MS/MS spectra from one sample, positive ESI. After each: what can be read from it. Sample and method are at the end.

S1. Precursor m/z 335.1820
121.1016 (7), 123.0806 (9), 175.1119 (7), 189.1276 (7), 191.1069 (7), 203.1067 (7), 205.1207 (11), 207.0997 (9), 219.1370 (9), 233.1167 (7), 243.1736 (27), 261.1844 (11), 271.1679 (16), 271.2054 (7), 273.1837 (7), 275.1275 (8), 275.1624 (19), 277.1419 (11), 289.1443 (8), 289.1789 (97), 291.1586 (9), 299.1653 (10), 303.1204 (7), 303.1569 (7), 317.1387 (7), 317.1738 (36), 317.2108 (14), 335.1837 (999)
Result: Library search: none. No confident formula. Observed at 6.7 min.

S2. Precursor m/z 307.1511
95.0492 (15, C6H7O+), 109.0646 (15, C7H9O+), 121.1011 (14, C9H13+), 123.0805 (18, C8H11O+), 135.0800 (15, C9H11O+), 137.0586 (14, C8H9O2+), 149.0959 (15, C10H13O+), 163.1110 (16, C11H15O+), 179.1063 (14, C11H15O2+), 185.1351 (21), 193.0845 (22, C11H13O3+), 205.1216 (19, C13H17O2+), 207.1379 (13, C13H19O2+), 229.1221 (14, C15H17O2+), 231.1372 (13, C15H19O2+), 233.1157 (22, C14H17O3+), 243.1736 (15), 247.1311 (41, C15H19O3+), 247.1674 (22), 249.1460 (24, C13H22NaO3+), 261.1473 (41), 261.1846 (39), 271.1685 (30), 275.1254 (25), 289.1431 (38), 289.1797 (102), 289.2169 (14), 307.1517 (999, precursor)
Result: Ion formula C15H24NaO5+; adduct and structure open. This ion alone may not settle the call. Confidence 0.92. Observed at 6.7 min.

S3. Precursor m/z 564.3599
206.4768 (10), 363.2242 (262, C18H32N2NaO4+), 377.2396 (241, C19H34N2NaO4+), 564.3599 (999, precursor)
Result: C28H51N3NaO7+; most likely C28H51N3O7 as [M+Na]+. No structure assigned. Confidence 0.87. Observed at 6.7 min.

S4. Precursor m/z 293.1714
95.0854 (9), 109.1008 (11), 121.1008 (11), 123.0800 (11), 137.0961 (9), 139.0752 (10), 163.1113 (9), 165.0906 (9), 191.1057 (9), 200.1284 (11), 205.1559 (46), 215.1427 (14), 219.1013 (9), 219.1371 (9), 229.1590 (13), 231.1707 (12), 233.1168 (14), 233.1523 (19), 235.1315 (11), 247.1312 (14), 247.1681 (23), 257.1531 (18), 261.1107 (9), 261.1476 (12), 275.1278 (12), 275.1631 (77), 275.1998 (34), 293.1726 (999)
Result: Ion formula probably C15H26NaO4+. This scan alone may not settle the call. Observed at 6.8 min.

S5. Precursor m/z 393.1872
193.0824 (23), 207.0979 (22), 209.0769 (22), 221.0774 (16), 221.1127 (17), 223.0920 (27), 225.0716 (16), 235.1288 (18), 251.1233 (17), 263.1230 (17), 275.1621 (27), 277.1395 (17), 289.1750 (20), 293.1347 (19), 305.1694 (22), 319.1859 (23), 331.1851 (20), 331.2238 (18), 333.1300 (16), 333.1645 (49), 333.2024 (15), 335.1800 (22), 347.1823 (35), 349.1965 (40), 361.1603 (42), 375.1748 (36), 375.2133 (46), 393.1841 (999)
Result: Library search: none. No confident formula. Mass differences fit CH4O to 361.1603, CO2 to 349.1965, CH2O2 to 347.1823, C2H2O3 to 319.1859. Observed at 6.8 min.

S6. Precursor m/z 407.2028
179.0698 (19, C10H11O3+), 207.1002 (20, C12H15O3+), 221.1154 (23, C13H17O3+), 223.0926 (30, C10H16NaO4+), 225.0731 (17, C9H14NaO5+), 233.1162 (17, C14H17O3+), 235.0931 (26, C11H16NaO4+), 239.0902 (18, C12H15O5+), 249.1102 (20, C14H17O4+), 251.1270 (20, C14H19O4+), 265.1076 (19), 277.1420 (17, C16H21O4+), 291.1201 (18, C14H20NaO5+), 291.1573 (23, C17H23O4+), 303.1581 (17, C18H23O4+), 319.1520 (19, C18H23O5+), 333.1671 (16), 335.1839 (17, C19H27O5+), 345.2022 (22, C19H30NaO4+), 347.1458 (28, C17H24NaO6+), 347.1837 (74, C20H27O5+), 361.1994 (22), 363.2117 (27, C19H32NaO5+), 375.1024 (19), 375.1782 (29), 389.1940 (31), 389.2322 (38), 407.2031 (999, precursor)
Result: Ion formula probably C20H32NaO7+. Confidence 0.82. Observed at 6.8 min.

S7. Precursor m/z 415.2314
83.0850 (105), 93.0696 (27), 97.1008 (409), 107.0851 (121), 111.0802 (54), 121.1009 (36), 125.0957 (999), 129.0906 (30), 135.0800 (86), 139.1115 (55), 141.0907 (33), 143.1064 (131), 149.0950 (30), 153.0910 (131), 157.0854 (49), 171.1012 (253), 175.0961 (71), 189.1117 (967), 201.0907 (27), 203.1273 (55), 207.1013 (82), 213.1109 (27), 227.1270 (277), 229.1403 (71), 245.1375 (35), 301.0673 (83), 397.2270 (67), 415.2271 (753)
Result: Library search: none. Tentative formulas, best first: C21H35O8+ 0.83. Top candidate: [M+H]+ of C21H34O8. If C21H35O8+: peaks explained: 227.1270 C12H19O4+, 207.1013 C12H15O3+, 203.1273 C10H19O4+, 189.1117 C9H17O4+, 175.0961 C8H15O4+, 171.1012 C9H15O3+, 157.0854 C8H13O3+, 153.0910 C9H13O2+, 143.1064 C8H15O2+, 139.1115 C9H15O+, 135.0800 C9H11O+, 125.0957 C8H13O+, 111.0802 C7H11O+, 107.0851 C8H11+, 97.1008 C7H13+, 83.0850 C6H11+. Observed at 6.8 min.

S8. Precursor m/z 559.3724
61.9859 (11), 80.0755 (11), 137.0578 (12), 153.0907 (18, C9H13O2+), 195.0969 (13, C6H15N2O5+), 206.1181 (12), 237.1113 (13, C13H17O4+), 253.1021 (13), 349.1593 (15), 360.2212 (12), 405.1903 (12), 430.7300 (12), 490.9134 (19), 541.3627 (256, C32H49N2O5+), 559.3732 (999, precursor)
Result: Ion formula probably C32H51N2O6+. Confidence 0.61. Observed at 6.8 min.

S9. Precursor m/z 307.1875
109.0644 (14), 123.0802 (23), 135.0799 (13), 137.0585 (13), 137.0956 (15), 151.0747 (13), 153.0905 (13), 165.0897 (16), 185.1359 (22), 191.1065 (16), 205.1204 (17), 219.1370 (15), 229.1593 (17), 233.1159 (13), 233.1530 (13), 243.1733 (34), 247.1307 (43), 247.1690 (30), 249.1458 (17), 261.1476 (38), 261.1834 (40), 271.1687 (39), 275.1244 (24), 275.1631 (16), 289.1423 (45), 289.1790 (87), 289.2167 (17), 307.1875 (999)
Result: Ion formula probably C16H28NaO4+. This ion alone may not settle the call. Observed at 6.9 min.

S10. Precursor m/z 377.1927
123.0797 (12, C8H11O+), 125.0592 (9, C7H9O2+), 179.1051 (12, C11H15O2+), 193.0829 (9, C9H14NaO3+), 209.0772 (11, C9H14NaO4+), 247.1289 (10, C13H20NaO3+), 255.1366 (11, C17H19O2+), 261.1456 (9, C14H22NaO3+), 271.1662 (15, C16H24NaO2+), 273.1458 (12, C15H22NaO3+), 285.1827 (10), 295.1664 (10), 299.1620 (15), 301.1415 (13), 313.1791 (32), 315.1914 (11, C18H28NaO3+), 317.1352 (9, C16H22NaO5+), 317.1711 (41, C17H26NaO4+), 319.1498 (10, C16H24NaO5+), 319.1857 (10, C17H28NaO4+), 331.1870 (23, C18H28NaO4+), 333.1656 (10, C17H26NaO5+), 333.2011 (19), 341.1743 (24), 345.1635 (14), 359.1815 (42, C19H28NaO5+), 359.2196 (28), 377.1910 (999, precursor)
Result: Ion formula probably C19H30NaO6+. This scan alone may not settle the call. Confidence 0.78. Observed at 6.9 min.

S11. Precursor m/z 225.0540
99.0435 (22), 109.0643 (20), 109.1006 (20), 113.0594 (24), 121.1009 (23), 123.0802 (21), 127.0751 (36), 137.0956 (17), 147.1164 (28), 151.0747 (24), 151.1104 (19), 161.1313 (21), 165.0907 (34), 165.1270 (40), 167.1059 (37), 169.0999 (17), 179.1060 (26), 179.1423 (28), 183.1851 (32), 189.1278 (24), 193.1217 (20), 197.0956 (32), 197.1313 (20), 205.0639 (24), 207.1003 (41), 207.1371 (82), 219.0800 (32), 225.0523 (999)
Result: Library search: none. No confident formula. Low-mass fragments fit 151.0747 C9H11O2+, 127.0751 C7H11O2+, 113.0594 C6H9O2+, 99.0435 C5H7O2+. Observed at 6.9 min.

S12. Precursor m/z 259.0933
137.0569 (11, C6H10NaO2+), 189.0910 (12, C12H13O2+), 199.0749 (6), 199.1117 (8), 199.1474 (7), 201.0905 (143, C13H13O2+), 201.1256 (7), 203.1064 (5), 213.0899 (6), 213.1271 (14), 213.1629 (7), 217.0851 (9, C13H13O3+), 217.1221 (10), 231.1013 (5), 231.1363 (7), 231.1740 (5), 241.0861 (8), 241.1219 (26), 241.1573 (16), 259.0934 (999, precursor)
Result: Ion formula probably C13H16NaO4+. Confidence 0.56. Observed at 7.0 min.

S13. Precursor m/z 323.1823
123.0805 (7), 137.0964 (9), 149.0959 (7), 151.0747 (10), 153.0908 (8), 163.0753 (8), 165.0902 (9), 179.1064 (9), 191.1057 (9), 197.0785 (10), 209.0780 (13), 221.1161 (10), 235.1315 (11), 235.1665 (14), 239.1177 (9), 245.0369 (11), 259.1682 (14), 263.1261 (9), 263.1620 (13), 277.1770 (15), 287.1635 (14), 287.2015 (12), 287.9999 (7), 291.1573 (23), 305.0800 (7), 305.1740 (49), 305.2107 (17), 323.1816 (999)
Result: Ion formula probably C16H28NaO5+. This scan alone may not settle the call. Observed at 7.1 min.

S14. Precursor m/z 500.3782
57.0332 (41, C3H5O+), 59.0488 (641, C3H7O+), 73.0277 (26), 87.0432 (21), 99.0801 (58, C6H11O+), 101.0953 (31), 115.0748 (74, C6H11O2+), 117.0906 (999, C6H13O2+), 135.1014 (32), 157.1237 (21), 175.1323 (297, C9H19O3+), 233.1745 (67, C12H25O4+), 251.1916 (21)
Result: [M+NH4]+ of C24H50O9, probably PPG (8), CC(O)COC(C)COC(C)COC(C)COC(C)COC(C)COC(C)COC(C)CO. Likely class: Organooxygen compounds. Confidence 0.71. Observed at 7.1 min.
Candidates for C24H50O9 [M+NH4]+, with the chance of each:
- PPG (8), CC(O)COC(C)COC(C)COC(C)COC(C)COC(C)COC(C)COC(C)CO: 0.71
- CC(O)COC(C)COC(C)COC(C)COCC(C)OCC(C)OCC(C)OCC(C)O: 0.06
- none of these: 0.23

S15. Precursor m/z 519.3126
100.1063 (5), 127.1114 (7), 137.0598 (5), 179.1064 (7), 199.0594 (6), 235.0949 (10, C13H15O4+), 251.1270 (7), 277.0671 (5), 291.1575 (7), 293.1355 (6), 305.1360 (6), 347.1492 (7), 375.2108 (5), 447.2914 (227, C21H44NaO8+), 501.2426 (10), 519.3138 (999, precursor)
Result: C24H48NaO10+; most likely C24H48O10 as [M+Na]+. No structure assigned. Likely class: Carboxylic acids and derivatives. This scan alone may not settle the call. Confidence 0.89. Observed at 7.2 min.
Candidates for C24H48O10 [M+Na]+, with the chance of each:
- CCCCCCCOCCOCCOCCOCCOCCOCCOCCOCCC(=O)O: 0.32
- CC(O)COC(C)COC(C)COC(C)COC(C)COC(C)COC(C)COCCC(=O)O: 0.05
- none of these: 0.63

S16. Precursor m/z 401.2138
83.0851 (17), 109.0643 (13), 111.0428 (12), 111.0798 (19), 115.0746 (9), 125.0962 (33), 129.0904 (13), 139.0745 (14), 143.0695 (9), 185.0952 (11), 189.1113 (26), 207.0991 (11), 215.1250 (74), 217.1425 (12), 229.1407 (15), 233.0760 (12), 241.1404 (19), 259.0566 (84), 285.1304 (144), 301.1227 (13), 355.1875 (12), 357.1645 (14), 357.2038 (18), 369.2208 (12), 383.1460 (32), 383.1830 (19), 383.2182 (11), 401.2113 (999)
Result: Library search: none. No confident formula. Low-mass fragments fit 143.0695 C7H11O3+, 129.0904 C7H13O2+, 115.0746 C6H11O2+, 111.0798 C7H11O+, 109.0643 C7H9O+, 83.0851 C6H11+. Observed at 7.2 min.

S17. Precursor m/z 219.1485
83.0851 (10, C6H11+), 94.0646 (154, C6H8N+), 100.1116 (21, C6H14N+), 119.0849 (7), 131.0856 (6), 133.1001 (6), 135.1162 (6), 137.0704 (175, C7H9N2O+), 145.1004 (12, C11H13+), 149.0951 (7), 159.0800 (11, C11H11O+), 159.1163 (22, C12H15+), 161.0956 (13, C11H13O+), 163.0752 (10), 173.0958 (10, C12H13O+), 173.1321 (20), 175.1105 (6), 177.0903 (13), 177.1274 (15, C12H17O+), 183.1172 (5), 191.0707 (6), 191.1062 (12), 191.1424 (14), 201.0541 (6), 201.0909 (17), 201.1267 (30), 201.1629 (12), 219.1497 (999, precursor)
Result: [M+H]+ of C13H18N2O, probably 1-cyclohexyl-3-phenylurea, O=C(Nc1ccccc1)NC1CCCCC1. Likely class: Benzene and substituted derivatives. Confidence 0.76. Observed at 7.3 min.
Candidates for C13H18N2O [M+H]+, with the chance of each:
- 1-cyclohexyl-3-phenylurea, O=C(Nc1ccccc1)NC1CCCCC1: 0.76
- none of these: 0.24

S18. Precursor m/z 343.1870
57.0677 (79), 57.0704 (228, C4H9+), 81.0698 (76, C6H9+), 83.0851 (355, C6H11+), 89.0596 (76, C4H9O2+), 98.9836 (448, H4O4P+), 99.0437 (72, C5H7O2+), 101.0956 (346, C6H13O+), 109.1002 (79, C8H13+), 119.0847 (73, C9H11+), 124.9994 (232, C2H6O4P+), 137.0590 (81, C8H9O2+), 143.0100 (999, C2H8O5P+), 187.0371 (83), 199.0724 (410, C6H16O5P+), 219.1378 (195), 240.2323 (83), 243.0982 (621, C8H20O6P+), 255.1718 (78, C11H28O4P+), 283.0951 (110), 283.1309 (75), 283.1691 (77), 297.1469 (71), 299.1621 (84), 311.1970 (100), 325.1419 (125), 325.1781 (176), 325.2124 (387)
Result: Tentatively bis(2-butoxyethyl) 2-hydroxyethyl phosphate, CCCCOCCOP(=O)(OCCO)OCCOCCCC or a related isomer (C14H31O7P, [M+H]+). Likely class: Organic phosphoric acids and derivatives. Confidence 0.52. Observed at 7.3 min.
Candidates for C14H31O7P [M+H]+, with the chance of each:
- bis(2-butoxyethyl) 2-hydroxyethyl phosphate, CCCCOCCOP(=O)(OCCO)OCCOCCCC: 0.39
- CCCCOCCOCCOP(=O)(O)OCCOCCCC (in silico): 0.04
- none of these: 0.57

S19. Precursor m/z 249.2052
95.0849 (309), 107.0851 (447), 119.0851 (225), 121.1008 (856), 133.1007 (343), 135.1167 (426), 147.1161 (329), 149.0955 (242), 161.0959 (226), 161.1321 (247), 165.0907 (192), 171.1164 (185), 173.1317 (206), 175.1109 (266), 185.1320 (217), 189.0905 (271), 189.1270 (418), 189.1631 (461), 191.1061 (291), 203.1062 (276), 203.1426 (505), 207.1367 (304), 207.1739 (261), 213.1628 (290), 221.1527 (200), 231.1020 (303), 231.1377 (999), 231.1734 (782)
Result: Ion formula probably C13H29O4+. The call may need more than this one scan. Observed at 7.3 min.

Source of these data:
Source given for the study: environmental samples
Mass spectrometer: LTQ Orbitrap Elite
Material: aerosol
Setting: coastal air
Latitude and longitude as deposited: 32.63 N, 117.14 W
Method: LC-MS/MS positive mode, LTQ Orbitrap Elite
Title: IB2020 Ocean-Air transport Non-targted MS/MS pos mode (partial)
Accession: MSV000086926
